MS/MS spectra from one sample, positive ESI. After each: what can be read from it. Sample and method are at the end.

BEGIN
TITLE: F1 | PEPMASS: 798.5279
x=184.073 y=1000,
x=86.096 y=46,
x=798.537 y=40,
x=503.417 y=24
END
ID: Tentative composition C43H77NO10P+. Retention time: 5.0 min. CE 30.
Peak formulas, by exact mass: 86.096: C5H12N+ | 184.073: C5H15NO4P+

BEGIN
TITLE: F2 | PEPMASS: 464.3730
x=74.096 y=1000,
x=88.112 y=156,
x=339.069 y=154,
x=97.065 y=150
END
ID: Tentative composition C28H50NO4+. The spectrum may be mixed. Retention time: 5.0 min. CE 30.
Peak formulas, by exact mass: 74.096: C4H12N+ | 88.112: C5H14N+ | 97.065: C6H9O+

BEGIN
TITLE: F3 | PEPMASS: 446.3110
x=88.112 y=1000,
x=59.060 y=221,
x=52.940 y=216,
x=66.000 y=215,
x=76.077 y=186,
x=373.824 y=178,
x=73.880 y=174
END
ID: Low-mass fragments fit 88.112 C5H14N+, 59.060 C2H7N2+. No confident formula. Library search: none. The spectrum may be mixed. Retention time: 5.0 min. CE 30.

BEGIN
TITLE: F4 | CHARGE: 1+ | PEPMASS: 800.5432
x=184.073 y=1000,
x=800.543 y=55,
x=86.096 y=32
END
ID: Ion C43H79NO10P+, likely [M+H]+ of C43H78NO10P; structure open. Likely class: Glycerophospholipids. Retention time: 5.0 min. CE 30.
Peak formulas, by exact mass: 184.073: C5H15NO4P+ | 800.543: C43H79NO10P+ (precursor)

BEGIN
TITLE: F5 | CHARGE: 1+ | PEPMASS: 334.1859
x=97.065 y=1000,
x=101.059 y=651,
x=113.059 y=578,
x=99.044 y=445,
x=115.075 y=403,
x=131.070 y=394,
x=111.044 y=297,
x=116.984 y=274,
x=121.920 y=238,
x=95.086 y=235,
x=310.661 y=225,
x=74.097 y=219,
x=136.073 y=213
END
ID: Composition C15H28NO7+; not identified further. A better scan would help confirm this. Retention time: 5.0 min. CE 30.
Peak formulas, by exact mass: 95.086: C7H11+ | 97.065: C6H9O+ | 99.044: C5H7O2+ | 101.059: C5H9O2+ | 111.044: C6H7O2+ | 113.059: C6H9O2+ | 115.075: C6H11O2+ | 131.070: C6H11O3+

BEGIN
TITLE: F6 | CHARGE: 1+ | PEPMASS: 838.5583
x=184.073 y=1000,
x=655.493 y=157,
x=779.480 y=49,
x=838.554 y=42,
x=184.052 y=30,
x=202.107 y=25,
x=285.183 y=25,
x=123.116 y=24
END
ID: Tentatively CCCCCCCCC=CCC=CC=CC(O)CCCC(=O)OCC(COP(=O)([O-])OCC[N+](C)(C)C)OC(=O)CCCCCCCCc1oc(CCC)c(C)c1C or a related isomer (C46H80NO10P, [M+H]+). Likely class: Glycerophospholipids. Retention time: 5.0 min. CE 30.
Peak formulas, by exact mass: 184.073: C5H15NO4P+ | 655.493: C41H67O6+ (C5H14NO4P lost) | 838.554: C46H81NO10P+ (precursor)

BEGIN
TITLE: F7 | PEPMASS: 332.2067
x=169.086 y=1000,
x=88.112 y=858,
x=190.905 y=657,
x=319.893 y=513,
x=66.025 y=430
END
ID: Tentative composition C16H30NO6+. A better scan would help confirm this. Retention time: 5.0 min. CE 30.
Peak formulas, by exact mass: 88.112: C5H14N+ | 169.086: C9H13O3+ (C7H17NO3 lost)

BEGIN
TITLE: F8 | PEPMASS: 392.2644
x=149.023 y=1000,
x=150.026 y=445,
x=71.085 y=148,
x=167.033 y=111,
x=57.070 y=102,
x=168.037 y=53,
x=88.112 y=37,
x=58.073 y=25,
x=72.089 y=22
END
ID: Tentative composition C19H38NO7+. This ion alone may not settle the call. The spectrum may be mixed. Retention time: 5.0 min. CE 30.
Peak formulas, by exact mass: 57.070: C4H9+ | 71.085: C5H11+ | 149.023: C8H5O3+ | 167.033: C8H7O4+

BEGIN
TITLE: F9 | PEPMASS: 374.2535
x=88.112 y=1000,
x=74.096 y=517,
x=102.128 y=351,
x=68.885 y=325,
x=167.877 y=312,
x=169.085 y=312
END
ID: Tentative composition C19H36NO6+. The spectrum may be mixed. Retention time: 5.0 min. CE 30.
Peak formulas, by exact mass: 74.096: C4H12N+ | 88.112: C5H14N+ | 102.128: C6H16N+ | 169.085: C9H13O3+

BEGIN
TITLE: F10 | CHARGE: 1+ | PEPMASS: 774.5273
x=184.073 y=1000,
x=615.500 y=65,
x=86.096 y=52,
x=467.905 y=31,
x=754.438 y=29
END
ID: Tentative composition C41H77NO10P+. A better scan would help confirm this. Retention time: 5.0 min. CE 30.
Peak formulas, by exact mass: 86.096: C5H12N+ | 184.073: C5H15NO4P+

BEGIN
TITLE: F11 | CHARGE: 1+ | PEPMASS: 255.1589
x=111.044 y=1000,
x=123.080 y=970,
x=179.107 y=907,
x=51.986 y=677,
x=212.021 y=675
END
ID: Tentative composition C14H23O4+. The spectrum may be mixed. Retention time: 5.0 min. CE 30.
Structure candidates for C14H22O4 [M+H]+, most likely first: Tricholactone, COC1=CC(=O)OC(C(C)CC(C)CC(C)=O)C1 (0.09) | Dihydroartemisinin impurity F, CC(=O)CCC1C(=O)C(C(C)C(=O)O)CCC1C (0.03) | none of these (0.88)
Peak formulas, by exact mass: 111.044: C6H7O2+ (C8H16O2 lost) | 123.080: C8H11O+ (C6H12O3 lost) | 179.107: C11H15O2+ (C3H8O2 lost)

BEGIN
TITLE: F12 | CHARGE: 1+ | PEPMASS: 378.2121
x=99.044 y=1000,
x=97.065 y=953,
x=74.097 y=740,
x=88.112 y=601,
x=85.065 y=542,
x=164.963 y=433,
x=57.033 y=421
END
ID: Composition C17H32NO8+; not identified further. A better scan would help confirm this. Retention time: 5.0 min. CE 30.
Peak formulas, by exact mass: 57.033: C3H5O+ | 85.065: C5H9O+ | 97.065: C6H9O+ | 99.044: C5H7O2+

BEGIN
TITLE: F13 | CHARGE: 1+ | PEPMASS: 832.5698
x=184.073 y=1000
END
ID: Tentative composition C44H83NO11P+. Retention time: 5.0 min. CE 30.
Peak formulas, by exact mass: 184.073: C5H15NO4P+

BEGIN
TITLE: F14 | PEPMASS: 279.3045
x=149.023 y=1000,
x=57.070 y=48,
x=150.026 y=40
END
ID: Composition C20H39+; not identified further. A better scan would help confirm this. Much of the strong signal is not assigned to this ion. The spectrum may be mixed. Retention time: 5.0 min. CE 30.

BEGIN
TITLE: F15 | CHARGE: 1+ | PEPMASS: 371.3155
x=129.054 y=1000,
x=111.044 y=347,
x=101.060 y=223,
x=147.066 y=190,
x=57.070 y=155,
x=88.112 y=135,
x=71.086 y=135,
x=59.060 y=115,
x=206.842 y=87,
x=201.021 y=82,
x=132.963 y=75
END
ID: Likely Di(2-ethylhexyl) adipate, CCCCC(CC)COC(=O)CCCCC(=O)OCC(CC)CCCC (C22H42O4, [M+H]+). Retention time: 5.0 min. CE 30.
Structure candidates for C22H42O4 [M+H]+, most likely first: Di(2-ethylhexyl) adipate, CCCCC(CC)COC(=O)CCCCC(=O)OCC(CC)CCCC (0.86) | none of these (0.14)
Peak formulas, by exact mass: 57.070: C4H9+ from *CCCC | 71.086: C5H11+ | 101.060: C5H9O2+ | 111.044: C6H7O2+ | 129.054: C6H9O3+

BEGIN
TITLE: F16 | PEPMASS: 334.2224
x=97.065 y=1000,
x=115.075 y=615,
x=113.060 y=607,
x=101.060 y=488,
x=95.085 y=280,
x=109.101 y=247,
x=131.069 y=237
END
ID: Ion C16H32NO6+, likely [M+NH4]+ of C16H28O6; structure open. The spectrum may be mixed. Retention time: 5.0 min. CE 30.
Peak formulas, by exact mass: 95.085: C7H11+ | 97.065: C6H9O+ | 101.060: C5H9O2+ | 109.101: C8H13+ | 113.060: C6H9O2+ | 115.075: C6H11O2+

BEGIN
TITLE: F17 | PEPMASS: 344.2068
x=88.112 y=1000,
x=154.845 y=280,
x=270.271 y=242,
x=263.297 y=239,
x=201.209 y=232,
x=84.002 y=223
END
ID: Tentative composition C17H30NO6+. This ion alone may not settle the call. The spectrum may be mixed. Retention time: 5.0 min. CE 30.
Peak formulas, by exact mass: 88.112: C5H14N+

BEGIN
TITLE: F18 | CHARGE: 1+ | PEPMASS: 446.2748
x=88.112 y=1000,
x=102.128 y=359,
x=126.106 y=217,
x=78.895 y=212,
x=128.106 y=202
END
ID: Low-mass fragments fit 128.106 C7H14NO+, 102.128 C6H16N+, 88.112 C5H14N+. Ranked ion formulas (unconfirmed): C22H40NO8+ 0.79. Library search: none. The spectrum may be mixed. Retention time: 5.0 min. CE 30.

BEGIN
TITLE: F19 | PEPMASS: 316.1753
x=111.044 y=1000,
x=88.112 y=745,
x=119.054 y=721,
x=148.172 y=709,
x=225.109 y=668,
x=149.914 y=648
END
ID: Tentative composition C15H26NO6+. A better scan would help confirm this. The spectrum may be mixed. Retention time: 5.0 min. CE 30.

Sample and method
Species: Caenorhabditis elegans
Instrument: Thermo Orbitrap ID-X Tribrid
Run details: medium: NGM plates with OP50, 51 mM NaCl; genotype: osm-8(dr170) mutant; time: day 1 adult; method: positive mode lipidomics, C18; material: whole worms (day 1 adults); sample source: C.Elegans tissue
Data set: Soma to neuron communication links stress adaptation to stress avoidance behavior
